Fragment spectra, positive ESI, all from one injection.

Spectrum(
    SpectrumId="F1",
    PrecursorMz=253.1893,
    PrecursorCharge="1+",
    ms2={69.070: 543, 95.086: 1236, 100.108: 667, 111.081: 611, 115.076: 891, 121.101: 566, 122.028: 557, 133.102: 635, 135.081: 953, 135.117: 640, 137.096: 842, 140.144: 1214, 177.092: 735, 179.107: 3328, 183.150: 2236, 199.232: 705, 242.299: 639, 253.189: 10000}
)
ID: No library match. No formula scored well. By mass alone: 140.144 C9H18N+, 121.101 C9H13+, 115.076 C6H11O2+, 95.086 C7H11+, 69.070 C5H9+. tR 4.8 min.

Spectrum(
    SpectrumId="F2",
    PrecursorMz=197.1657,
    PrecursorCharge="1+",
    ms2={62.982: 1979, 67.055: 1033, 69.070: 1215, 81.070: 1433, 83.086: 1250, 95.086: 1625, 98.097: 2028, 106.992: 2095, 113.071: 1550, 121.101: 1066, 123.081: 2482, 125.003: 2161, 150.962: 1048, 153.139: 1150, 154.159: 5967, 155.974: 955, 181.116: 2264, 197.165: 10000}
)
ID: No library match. No formula scored well. Losses from the precursor: HNCO to 154.159. By mass alone: 154.159 C10H20N+, 153.139 C9H17N2+, 123.081 C8H11O+, 121.101 C9H13+, 113.071 C5H9N2O+, 98.097 C6H12N+, 95.086 C7H11+, 83.086 C6H11+, 81.070 C6H9+, 69.070 C5H9+, 67.055 C5H7+. tR 4.8 min.

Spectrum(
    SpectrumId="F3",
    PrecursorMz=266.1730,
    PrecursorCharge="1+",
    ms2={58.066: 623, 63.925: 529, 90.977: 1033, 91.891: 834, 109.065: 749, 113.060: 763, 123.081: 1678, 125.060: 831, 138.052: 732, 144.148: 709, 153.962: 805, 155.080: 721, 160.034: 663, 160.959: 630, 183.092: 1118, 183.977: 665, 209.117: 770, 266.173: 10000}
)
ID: Composition C13H25NNaO3+; not identified further. This ion alone may not settle the call. tR 4.8 min.

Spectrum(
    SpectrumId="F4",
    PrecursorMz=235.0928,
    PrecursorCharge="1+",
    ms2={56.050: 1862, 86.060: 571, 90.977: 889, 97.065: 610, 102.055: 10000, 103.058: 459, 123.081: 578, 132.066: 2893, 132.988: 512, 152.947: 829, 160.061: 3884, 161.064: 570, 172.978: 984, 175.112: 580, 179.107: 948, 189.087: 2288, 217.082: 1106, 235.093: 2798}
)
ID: Tentatively Ethylenediaminetriacetic acid, O=C(O)CNCCN(CC(=O)O)CC(=O)O (C8H14N2O6, [M+H]+). Class: Carboxylic acids and derivatives. Estimated probability 0.68. tR 4.8 min.
Possible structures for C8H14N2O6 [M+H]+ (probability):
  68% Ethylenediaminetriacetic acid, O=C(O)CNCCN(CC(=O)O)CC(=O)O
  32% other
Peak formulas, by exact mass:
  235.093 = C8H15N2O6+ (precursor)
  217.082 = C8H13N2O5+ (H2O lost)
  189.087 = C7H13N2O4+ (CH2O2 lost)
  160.061 = C6H10NO4+ (C2H5NO2 lost)
  132.988 = C2HN2O5+
  132.066 = C5H10NO3+
  102.055 = C4H8NO2+
  97.065 = C6H9O+
  86.060 = C4H8NO+
  56.050 = C3H6N+

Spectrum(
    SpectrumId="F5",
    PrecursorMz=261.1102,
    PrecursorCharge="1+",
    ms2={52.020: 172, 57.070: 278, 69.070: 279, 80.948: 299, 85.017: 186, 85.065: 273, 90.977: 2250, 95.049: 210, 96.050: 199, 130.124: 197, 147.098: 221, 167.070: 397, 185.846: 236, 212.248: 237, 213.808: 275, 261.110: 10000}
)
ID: Composition C13H18NaO4+; not identified further. This ion alone may not settle the call. tR 4.9 min.

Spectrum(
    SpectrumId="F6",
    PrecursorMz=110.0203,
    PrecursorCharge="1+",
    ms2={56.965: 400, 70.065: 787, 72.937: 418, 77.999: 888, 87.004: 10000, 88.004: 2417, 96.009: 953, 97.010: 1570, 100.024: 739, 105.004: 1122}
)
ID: Likely magnesium adduct ion: MgC2H4N3O+. Estimated probability 0.91. tR 4.9 min.

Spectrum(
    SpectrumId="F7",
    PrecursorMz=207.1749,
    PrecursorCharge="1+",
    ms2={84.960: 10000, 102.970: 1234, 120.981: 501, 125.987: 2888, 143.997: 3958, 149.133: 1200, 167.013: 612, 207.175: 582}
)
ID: Ion formula probably C14H23O+. This scan alone may not settle the call. Some main peaks are unassigned, so the spectrum may be mixed. tR 4.9 min.

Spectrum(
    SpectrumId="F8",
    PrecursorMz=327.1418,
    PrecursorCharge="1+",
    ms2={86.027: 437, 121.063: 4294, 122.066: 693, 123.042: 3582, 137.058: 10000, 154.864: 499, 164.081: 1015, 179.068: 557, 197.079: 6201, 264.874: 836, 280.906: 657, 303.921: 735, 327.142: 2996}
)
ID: Ion formula probably C14H24NaO7+. Estimated probability 0.57. tR 4.9 min.
Peak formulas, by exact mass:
  327.142 = C14H24NaO7+ (precursor)
  197.079 = C8H14NaO4+
  179.068 = C8H12NaO3+
  137.058 = C6H10NaO2+
  123.042 = C5H8NaO2+
  121.063 = C6H10NaO+

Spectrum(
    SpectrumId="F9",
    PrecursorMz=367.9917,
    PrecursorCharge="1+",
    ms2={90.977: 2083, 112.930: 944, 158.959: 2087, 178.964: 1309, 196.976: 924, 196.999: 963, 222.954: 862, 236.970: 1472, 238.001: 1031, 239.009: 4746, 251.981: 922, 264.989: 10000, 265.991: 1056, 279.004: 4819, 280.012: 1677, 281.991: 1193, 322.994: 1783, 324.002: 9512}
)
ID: Likely metal adduct ion. Estimated probability 0.78. tR 5.0 min.

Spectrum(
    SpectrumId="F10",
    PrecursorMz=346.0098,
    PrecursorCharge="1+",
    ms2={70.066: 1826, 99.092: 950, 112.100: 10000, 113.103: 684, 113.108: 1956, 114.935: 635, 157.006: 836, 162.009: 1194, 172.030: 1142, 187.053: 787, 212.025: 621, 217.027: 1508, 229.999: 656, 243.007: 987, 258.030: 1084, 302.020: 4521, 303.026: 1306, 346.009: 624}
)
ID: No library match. No formula scored well. Losses from the precursor: CO2 to 302.020. By mass alone: 113.108 C6H13N2+, 99.092 C5H11N2+, 70.066 C4H8N+. Often a marker: 70.066 (proline immonium); isomers are possible. tR 5.0 min.

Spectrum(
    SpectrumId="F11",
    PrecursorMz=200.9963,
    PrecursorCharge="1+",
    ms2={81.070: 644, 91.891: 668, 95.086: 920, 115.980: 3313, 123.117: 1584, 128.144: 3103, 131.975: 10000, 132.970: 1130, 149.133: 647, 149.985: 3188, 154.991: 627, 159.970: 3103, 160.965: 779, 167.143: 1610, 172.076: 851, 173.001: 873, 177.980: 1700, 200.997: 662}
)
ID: Likely inorganic or metal-containing ion. Estimated probability 0.80. tR 5.0 min.

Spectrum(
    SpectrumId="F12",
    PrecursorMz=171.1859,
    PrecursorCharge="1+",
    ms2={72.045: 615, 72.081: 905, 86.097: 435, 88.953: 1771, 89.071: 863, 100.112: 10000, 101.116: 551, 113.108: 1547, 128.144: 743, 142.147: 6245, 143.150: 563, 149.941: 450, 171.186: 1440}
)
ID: C10H23N2+; most likely C10H22N2 as [M+H]+. No structure assigned. Estimated probability 0.89. tR 5.0 min.
Possible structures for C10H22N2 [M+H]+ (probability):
  15% N,N,N',N'-tetraethylethene-1,2-diamine, CCN(C=CN(CC)CC)CC
  85% other
Peak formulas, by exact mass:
  171.186 = C10H23N2+ (precursor)
  128.144 = C8H18N+ (C2H5N lost)
  113.108 = C6H13N2+ (C4H10 lost)
  100.112 = C6H14N+ (C4H9N lost)
  86.097 = C5H12N+ (C5H11N lost)
  72.081 = C4H10N+ (C6H13N lost)

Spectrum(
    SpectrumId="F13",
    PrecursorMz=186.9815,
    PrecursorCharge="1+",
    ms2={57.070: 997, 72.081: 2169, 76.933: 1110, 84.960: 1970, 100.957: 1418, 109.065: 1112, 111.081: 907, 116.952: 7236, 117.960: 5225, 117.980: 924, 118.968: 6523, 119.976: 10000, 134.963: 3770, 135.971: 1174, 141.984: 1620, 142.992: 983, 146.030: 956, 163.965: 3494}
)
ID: Likely inorganic or metal-containing ion. This scan alone may not settle the call. Estimated probability 0.78. tR 5.0 min.

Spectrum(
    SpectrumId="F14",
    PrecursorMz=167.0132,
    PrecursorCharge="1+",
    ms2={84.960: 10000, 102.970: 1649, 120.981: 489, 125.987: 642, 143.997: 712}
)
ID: Likely inorganic or metal-containing ion. Estimated probability 0.80. tR 5.0 min.

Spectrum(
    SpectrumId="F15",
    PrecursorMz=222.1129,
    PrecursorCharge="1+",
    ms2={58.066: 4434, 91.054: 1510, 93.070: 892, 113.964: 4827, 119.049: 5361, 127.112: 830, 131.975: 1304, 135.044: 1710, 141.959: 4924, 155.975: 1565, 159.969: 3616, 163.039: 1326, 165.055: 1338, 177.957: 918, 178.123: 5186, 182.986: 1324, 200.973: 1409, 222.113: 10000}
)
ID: Ion formula probably C12H16NO3+. Estimated probability 0.85. tR 5.0 min.
Peak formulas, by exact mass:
  222.113 = C12H16NO3+ (precursor)
  178.123 = C11H16NO+ (CO2 lost)
  165.055 = C9H9O3+ (C3H7N lost)
  163.039 = C9H7O3+ (C3H9N lost)
  135.044 = C8H7O2+ (C4H9NO lost)
  119.049 = C8H7O+
  93.070 = C7H9+
  91.054 = C7H7+
  58.066 = C3H8N+

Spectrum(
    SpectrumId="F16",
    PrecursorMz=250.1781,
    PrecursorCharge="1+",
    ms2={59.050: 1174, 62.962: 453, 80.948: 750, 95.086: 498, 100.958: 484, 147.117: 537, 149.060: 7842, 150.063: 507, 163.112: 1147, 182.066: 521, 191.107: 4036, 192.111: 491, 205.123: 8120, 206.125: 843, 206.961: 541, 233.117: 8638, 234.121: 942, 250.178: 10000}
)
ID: Composition C13H25NNaO2+; not identified further. This ion alone may not settle the call. Some main peaks are unassigned, so the spectrum may be mixed. tR 5.1 min.

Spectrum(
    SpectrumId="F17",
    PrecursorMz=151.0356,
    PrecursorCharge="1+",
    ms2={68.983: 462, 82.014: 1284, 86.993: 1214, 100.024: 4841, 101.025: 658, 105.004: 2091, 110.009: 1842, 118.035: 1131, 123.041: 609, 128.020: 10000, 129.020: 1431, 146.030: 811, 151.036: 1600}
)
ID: Likely magnesium adduct ion: MgC5H7N2O2+. Estimated probability 0.79. tR 5.1 min.

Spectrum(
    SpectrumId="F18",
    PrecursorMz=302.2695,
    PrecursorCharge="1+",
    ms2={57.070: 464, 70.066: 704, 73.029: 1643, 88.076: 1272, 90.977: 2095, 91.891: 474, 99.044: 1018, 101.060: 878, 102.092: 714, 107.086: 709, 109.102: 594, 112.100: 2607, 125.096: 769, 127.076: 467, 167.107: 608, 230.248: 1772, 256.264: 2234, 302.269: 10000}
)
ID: C17H36NO3+; most likely C17H35NO3 as [M+H]+. No structure assigned. This scan alone may not settle the call. Estimated probability 0.76. tR 5.1 min.
Peak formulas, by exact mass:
  302.269 = C17H36NO3+ (precursor)
  256.264 = C16H34NO+ (CH2O2 lost)
  230.248 = C14H32NO+ (C3H4O2 lost)
  127.076 = C7H11O2+
  125.096 = C8H13O+
  109.102 = C8H13+
  107.086 = C8H11+
  102.092 = C5H12NO+
  101.060 = C5H9O2+
  99.044 = C5H7O2+
  88.076 = C4H10NO+
  73.029 = C3H5O2+
  70.066 = C4H8N+
  57.070 = C4H9+

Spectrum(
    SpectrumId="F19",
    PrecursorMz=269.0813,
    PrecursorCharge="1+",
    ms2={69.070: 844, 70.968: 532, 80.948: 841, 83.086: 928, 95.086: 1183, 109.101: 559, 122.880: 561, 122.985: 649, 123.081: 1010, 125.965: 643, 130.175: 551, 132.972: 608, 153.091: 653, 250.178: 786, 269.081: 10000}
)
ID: Ion formula probably C16H13O4+. This scan alone may not settle the call. tR 5.1 min.

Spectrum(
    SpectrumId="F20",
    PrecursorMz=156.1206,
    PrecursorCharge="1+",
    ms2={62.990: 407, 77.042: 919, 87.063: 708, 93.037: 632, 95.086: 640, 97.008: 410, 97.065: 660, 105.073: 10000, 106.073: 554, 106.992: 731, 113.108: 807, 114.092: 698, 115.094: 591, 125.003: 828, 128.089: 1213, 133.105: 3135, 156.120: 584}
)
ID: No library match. No formula scored well. Losses from the precursor: C2H4 to 128.089. tR 5.2 min.

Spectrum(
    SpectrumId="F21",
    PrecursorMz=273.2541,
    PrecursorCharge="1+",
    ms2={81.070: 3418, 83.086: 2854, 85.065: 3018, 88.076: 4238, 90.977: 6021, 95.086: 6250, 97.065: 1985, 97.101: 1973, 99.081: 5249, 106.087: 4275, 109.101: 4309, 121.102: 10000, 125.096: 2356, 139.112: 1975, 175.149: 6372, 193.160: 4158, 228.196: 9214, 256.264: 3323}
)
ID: Ion formula probably C15H33N2O2+. This spectrum alone may not be enough to confirm it. Estimated probability 0.58. tR 5.2 min.
Peak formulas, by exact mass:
  228.196 = C13H26NO2+ (C2H7N lost)
  139.112 = C9H15O+
  125.096 = C8H13O+
  121.102 = C9H13+
  109.101 = C8H13+
  106.087 = C4H12NO2+
  99.081 = C6H11O+
  97.101 = C7H13+
  97.065 = C6H9O+
  95.086 = C7H11+
  88.076 = C4H10NO+
  85.065 = C5H9O+
  83.086 = C6H11+
  81.070 = C6H9+

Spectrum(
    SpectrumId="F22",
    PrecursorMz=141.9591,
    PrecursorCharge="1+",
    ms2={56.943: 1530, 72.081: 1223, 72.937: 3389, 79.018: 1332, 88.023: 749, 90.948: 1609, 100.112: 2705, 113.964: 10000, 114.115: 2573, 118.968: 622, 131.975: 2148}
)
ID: Likely inorganic or metal-containing ion. Estimated probability 0.80. tR 5.2 min.

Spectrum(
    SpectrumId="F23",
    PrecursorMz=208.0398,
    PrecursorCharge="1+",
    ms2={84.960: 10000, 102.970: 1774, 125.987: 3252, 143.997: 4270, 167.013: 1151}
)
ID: Likely calcium adduct ion: CaC7H10N3O2+. Estimated probability 0.80. tR 5.2 min.

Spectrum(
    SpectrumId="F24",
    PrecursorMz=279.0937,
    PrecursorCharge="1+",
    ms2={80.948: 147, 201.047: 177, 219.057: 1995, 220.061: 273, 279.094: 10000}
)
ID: Ion formula probably C18H16OP+. tR 5.2 min.

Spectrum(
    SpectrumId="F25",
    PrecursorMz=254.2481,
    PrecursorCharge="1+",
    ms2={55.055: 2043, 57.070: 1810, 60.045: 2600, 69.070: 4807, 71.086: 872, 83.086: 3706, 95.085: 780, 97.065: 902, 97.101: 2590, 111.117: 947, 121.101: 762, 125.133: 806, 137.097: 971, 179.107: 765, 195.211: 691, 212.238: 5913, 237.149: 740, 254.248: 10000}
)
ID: C16H32NO+; most likely C16H31NO as [M+H]+. No structure assigned. Estimated probability 0.78. tR 5.2 min.
Peak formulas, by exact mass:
  254.248 = C16H32NO+ (precursor)
  212.238 = C14H30N+ (C2H2O lost)
  195.211 = C14H27+ (C2H5NO lost)
  137.097 = C9H13O+
  125.133 = C9H17+
  121.101 = C9H13+
  111.117 = C8H15+
  97.101 = C7H13+
  97.065 = C6H9O+
  95.085 = C7H11+
  83.086 = C6H11+
  71.086 = C5H11+
  69.070 = C5H9+
  60.045 = C2H6NO+
  57.070 = C4H9+
  55.055 = C4H7+

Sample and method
Source: Rattus norvegicus
MS platform: Q Exactive
Sample: time: baseline; sex: female
Study: Nicotine Feeding Response Metabolomics
Accession: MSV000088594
